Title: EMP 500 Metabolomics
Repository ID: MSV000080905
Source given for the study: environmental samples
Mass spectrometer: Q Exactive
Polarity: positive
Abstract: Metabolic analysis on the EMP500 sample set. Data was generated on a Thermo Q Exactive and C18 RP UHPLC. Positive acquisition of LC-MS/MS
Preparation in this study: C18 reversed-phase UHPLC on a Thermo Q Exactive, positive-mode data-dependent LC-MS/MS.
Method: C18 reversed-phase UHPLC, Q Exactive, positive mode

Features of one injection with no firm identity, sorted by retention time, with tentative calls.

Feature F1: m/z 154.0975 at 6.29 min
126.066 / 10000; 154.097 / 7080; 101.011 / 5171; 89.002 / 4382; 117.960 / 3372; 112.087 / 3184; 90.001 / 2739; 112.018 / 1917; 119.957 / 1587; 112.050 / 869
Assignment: C7H12N3O+; most likely C7H11N3O as [M+H]+. No structure assigned.

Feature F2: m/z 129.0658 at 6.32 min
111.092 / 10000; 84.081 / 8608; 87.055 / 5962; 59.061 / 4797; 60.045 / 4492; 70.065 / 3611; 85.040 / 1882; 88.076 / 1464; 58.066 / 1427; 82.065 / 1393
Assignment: The ion is C5H9N2O2+. (p = 0.99).
Assigned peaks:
  58.066 = C3H8N+
  59.061 = C2H7N2+
  60.045 = C2H6NO+
  70.065 = C4H8N+
  85.040 = C3H5N2O+
  87.055 = C3H7N2O+

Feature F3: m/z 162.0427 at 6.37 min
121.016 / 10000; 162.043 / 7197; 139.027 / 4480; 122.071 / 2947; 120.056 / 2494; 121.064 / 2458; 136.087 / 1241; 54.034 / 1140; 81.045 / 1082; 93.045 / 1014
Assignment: Likely calcium adduct ion: CaC2H10N4O2+. (p = 0.52)

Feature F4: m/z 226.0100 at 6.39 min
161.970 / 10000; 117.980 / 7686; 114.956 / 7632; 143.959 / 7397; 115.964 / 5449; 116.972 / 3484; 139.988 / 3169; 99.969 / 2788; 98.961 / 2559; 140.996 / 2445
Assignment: Reads as inorganic or metal-containing ion. (p = 0.80)

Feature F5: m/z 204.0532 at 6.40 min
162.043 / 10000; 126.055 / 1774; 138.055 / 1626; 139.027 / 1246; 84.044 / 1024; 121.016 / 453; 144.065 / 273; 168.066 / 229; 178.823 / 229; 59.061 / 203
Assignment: C8H11KN3O+; most likely C8H11N3O as [M+K]+. No structure assigned. Another ion of the same compound would help confirm this. (p = 0.80).
Assigned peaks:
  84.044 = C4H6NO+
  121.016 = C4H6KN2+
  139.027 = C4H8KN2O+
  162.043 = C6H9KN3+

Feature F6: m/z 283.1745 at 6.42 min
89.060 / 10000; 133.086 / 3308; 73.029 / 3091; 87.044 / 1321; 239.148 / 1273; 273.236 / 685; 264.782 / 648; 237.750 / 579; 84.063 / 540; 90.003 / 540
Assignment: Tentatively Hexaethylene glycol, OCCOCCOCCOCCOCCOCCO (C12H26O7, [M+H]+). (p = 0.59).
Ranked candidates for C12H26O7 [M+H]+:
  0.59 Hexaethylene glycol, OCCOCCOCCOCCOCCOCCO
  0.41 other
Assigned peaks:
  73.029 = C3H5O2+
  87.044 = C4H7O2+
  89.060 = C4H9O2+
  133.086 = C6H13O3+
  239.148 = C10H23O6+

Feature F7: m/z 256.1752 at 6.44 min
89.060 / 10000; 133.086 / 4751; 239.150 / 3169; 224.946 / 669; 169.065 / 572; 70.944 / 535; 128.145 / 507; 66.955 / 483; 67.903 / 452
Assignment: [M+NH4]+ of C10H22O6, probably pentaethylene glycol, OCCOCCOCCOCCOCCO. (p = 0.89).
Ranked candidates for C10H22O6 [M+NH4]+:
  0.89 pentaethylene glycol, OCCOCCOCCOCCOCCO
  0.11 other
Assigned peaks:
  89.060 = C4H9O2+ (*CCOCCO)
  133.086 = C6H13O3+ (*CCOCCOCCO)
  239.150 = C10H23O6+

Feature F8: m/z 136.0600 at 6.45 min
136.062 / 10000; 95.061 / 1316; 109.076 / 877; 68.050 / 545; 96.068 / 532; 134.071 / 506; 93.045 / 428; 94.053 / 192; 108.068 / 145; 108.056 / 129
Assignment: Ion formula probably C5H6N5+.

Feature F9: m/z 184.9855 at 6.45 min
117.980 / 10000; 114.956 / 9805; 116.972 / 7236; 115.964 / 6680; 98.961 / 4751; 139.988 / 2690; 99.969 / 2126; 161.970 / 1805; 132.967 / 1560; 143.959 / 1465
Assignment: Reads as inorganic or metal-containing ion. (p = 0.80)

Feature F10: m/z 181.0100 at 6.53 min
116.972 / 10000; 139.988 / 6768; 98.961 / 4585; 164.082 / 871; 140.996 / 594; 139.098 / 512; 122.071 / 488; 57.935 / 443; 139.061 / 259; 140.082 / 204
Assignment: Reads as inorganic or metal-containing ion. A better scan would help confirm this. (p = 0.78)

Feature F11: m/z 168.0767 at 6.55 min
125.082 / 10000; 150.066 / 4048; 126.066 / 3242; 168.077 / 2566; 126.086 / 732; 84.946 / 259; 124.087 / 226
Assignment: C7H10N3O2+; most likely C7H9N3O2 as [M+H]+. No structure assigned. Much of the strong signal is not assigned to this ion.

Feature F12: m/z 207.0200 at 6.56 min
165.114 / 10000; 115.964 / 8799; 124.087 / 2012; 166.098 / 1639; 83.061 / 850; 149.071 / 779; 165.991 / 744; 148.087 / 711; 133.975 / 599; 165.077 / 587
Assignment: No confident match or formula.

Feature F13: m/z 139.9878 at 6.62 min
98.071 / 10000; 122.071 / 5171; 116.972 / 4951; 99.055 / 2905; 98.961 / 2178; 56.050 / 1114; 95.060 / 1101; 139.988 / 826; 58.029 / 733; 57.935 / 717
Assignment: Reads as inorganic or metal-containing ion. A better scan would help confirm this. (p = 0.78)

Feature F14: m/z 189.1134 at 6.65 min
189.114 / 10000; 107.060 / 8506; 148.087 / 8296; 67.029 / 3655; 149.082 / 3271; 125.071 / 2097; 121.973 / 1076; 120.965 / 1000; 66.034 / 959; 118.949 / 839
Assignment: Ion formula probably C10H13N4+. (p = 0.69).
Assigned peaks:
  66.034 = C4H4N+
  67.029 = C3H3N2+
  107.060 = C6H7N2+
  148.087 = C8H10N3+
  149.082 = C7H9N4+
  189.114 = C10H13N4+ (precursor)

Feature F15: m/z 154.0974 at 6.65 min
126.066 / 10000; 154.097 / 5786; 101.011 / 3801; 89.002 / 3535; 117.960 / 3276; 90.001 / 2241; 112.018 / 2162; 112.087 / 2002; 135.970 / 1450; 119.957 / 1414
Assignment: C7H12N3O+; most likely C7H11N3O as [M+H]+. No structure assigned.

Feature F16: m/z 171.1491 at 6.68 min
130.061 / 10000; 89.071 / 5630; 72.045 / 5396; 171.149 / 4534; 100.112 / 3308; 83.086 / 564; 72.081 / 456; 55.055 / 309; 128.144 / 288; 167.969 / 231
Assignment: C9H19N2O+; most likely C9H18N2O as [M+H]+. No structure assigned. (p = 0.93).
Assigned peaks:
  72.045 = C3H6NO+
  72.081 = C4H10N+
  83.086 = C6H11+
  89.071 = C3H9N2O+
  100.112 = C6H14N+
  171.149 = C9H19N2O+ (precursor)

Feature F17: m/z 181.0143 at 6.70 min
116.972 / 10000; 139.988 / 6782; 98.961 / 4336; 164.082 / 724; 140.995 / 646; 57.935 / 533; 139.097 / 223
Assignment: Reads as inorganic or metal-containing ion. (p = 0.80)

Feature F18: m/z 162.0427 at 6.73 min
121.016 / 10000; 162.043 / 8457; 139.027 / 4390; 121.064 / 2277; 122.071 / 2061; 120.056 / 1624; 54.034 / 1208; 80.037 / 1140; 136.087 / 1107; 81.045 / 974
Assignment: Likely calcium adduct ion: CaC2H10N4O2+. (p = 0.52)

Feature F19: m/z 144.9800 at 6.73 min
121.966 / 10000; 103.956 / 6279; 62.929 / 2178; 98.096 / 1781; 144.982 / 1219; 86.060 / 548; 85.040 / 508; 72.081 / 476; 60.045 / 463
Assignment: Reads as inorganic or metal-containing ion. A better scan would help confirm this. (p = 0.78)

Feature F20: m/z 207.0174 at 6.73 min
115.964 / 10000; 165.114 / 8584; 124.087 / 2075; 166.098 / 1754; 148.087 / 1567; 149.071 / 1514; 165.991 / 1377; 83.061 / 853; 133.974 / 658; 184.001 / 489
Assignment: Reads as inorganic or metal-containing ion. A better scan would help confirm this. (p = 0.78)

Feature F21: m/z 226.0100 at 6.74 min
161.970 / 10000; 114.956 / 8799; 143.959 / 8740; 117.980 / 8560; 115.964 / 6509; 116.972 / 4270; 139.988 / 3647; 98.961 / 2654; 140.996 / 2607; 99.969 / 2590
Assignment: Reads as inorganic or metal-containing ion. (p = 0.80)

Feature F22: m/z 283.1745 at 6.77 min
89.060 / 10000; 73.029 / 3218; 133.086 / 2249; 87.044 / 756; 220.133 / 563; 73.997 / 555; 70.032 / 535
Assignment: Tentatively Hexaethylene glycol, OCCOCCOCCOCCOCCOCCO (C12H26O7, [M+H]+). (p = 0.58).
Ranked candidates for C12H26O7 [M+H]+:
  0.58 Hexaethylene glycol, OCCOCCOCCOCCOCCOCCO
  0.42 other
Assigned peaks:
  73.029 = C3H5O2+
  87.044 = C4H7O2+
  89.060 = C4H9O2+
  133.086 = C6H13O3+

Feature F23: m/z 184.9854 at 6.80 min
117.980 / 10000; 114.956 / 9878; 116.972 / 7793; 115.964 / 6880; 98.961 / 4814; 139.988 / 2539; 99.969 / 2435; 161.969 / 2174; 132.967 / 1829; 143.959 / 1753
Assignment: Reads as inorganic or metal-containing ion. (p = 0.80)

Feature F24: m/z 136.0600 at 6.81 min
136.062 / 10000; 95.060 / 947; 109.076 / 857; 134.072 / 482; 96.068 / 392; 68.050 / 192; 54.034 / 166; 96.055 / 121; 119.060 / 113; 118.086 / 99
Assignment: Ion formula probably C5H6N5+.

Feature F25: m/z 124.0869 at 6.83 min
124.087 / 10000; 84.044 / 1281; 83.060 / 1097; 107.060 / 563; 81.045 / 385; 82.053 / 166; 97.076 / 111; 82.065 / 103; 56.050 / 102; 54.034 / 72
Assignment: The ion is C6H10N3+. (p = 0.96).
Assigned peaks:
  54.034 = C3H4N+
  56.050 = C3H6N+
  81.045 = C4H5N2+
  82.065 = C5H8N+
  83.060 = C4H7N2+
  97.076 = C5H9N2+
  107.060 = C6H7N2+
  124.087 = C6H10N3+ (precursor)

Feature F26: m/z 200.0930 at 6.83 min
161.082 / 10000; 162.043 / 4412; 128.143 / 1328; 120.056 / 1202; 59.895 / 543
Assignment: C10H10N5+; most likely C10H9N5 as [M+H]+. No structure assigned. (p = 0.83).
Assigned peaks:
  120.056 = C6H6N3+
  161.082 = C8H9N4+

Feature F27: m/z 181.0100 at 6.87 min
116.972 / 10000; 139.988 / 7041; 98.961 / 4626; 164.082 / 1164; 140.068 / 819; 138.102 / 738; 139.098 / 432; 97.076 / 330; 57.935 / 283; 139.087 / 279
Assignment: Reads as inorganic or metal-containing ion. A better scan would help confirm this. (p = 0.78)

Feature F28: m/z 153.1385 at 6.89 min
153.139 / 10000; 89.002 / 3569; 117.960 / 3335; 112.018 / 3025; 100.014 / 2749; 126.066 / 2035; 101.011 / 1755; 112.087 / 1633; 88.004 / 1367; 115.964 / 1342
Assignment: Ion formula probably C9H17N2+. A better scan would help confirm this. Much of the strong signal is not assigned to this ion.

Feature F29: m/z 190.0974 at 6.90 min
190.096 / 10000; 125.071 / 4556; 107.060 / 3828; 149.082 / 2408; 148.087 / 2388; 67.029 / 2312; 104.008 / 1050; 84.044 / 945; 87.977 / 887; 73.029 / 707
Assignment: C10H12N3O+; most likely C10H11N3O as [M+H]+. No structure assigned. (p = 0.84).
Ranked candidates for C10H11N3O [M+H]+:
  0.19 Cc1cc(C)n2c(=O)cc(C)nc2n1 (in silico)
  0.81 other
Assigned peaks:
  67.029 = C3H3N2+
  84.044 = C4H6NO+
  107.060 = C6H7N2+
  125.071 = C6H9N2O+
  148.087 = C8H10N3+
  190.096 = C10H12N3O+ (precursor)

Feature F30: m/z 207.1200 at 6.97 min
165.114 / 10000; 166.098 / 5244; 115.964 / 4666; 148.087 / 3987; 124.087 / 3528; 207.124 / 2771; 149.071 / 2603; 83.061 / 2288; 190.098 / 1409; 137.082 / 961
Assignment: Fragments with one fitting formula: 124.087 C6H10N3+, 83.061 C4H7N2+.

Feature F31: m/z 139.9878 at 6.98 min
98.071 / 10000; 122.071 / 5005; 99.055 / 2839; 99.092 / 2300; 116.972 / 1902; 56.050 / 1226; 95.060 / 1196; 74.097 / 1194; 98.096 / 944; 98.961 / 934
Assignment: Reads as inorganic or metal-containing ion. A better scan would help confirm this. (p = 0.78)

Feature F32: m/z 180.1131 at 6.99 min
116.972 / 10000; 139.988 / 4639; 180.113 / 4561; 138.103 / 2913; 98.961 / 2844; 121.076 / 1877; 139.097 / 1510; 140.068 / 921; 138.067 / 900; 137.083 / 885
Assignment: C9H14N3O+; most likely C9H13N3O as [M+H]+. No structure assigned. Much of the strong signal is not assigned to this ion.

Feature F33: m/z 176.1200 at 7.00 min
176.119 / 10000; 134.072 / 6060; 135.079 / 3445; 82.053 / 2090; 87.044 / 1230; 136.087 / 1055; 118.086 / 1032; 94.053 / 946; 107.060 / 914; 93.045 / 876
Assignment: C10H14N3+; most likely C10H13N3 as [M+H]+. No structure assigned. (p = 0.84).
Assigned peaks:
  93.045 = C5H5N2+
  94.053 = C5H6N2+•
  107.060 = C6H7N2+
  134.072 = C7H8N3+
  135.079 = C7H9N3+•
  136.087 = C7H10N3+
  176.119 = C10H14N3+ (precursor)

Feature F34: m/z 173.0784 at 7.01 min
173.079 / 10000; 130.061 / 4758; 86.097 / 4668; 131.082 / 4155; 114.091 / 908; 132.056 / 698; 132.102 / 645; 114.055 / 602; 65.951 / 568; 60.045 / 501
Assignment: Fragments with one fitting formula: 131.082 C5H11N2O2+, 114.055 C5H8NO2+.
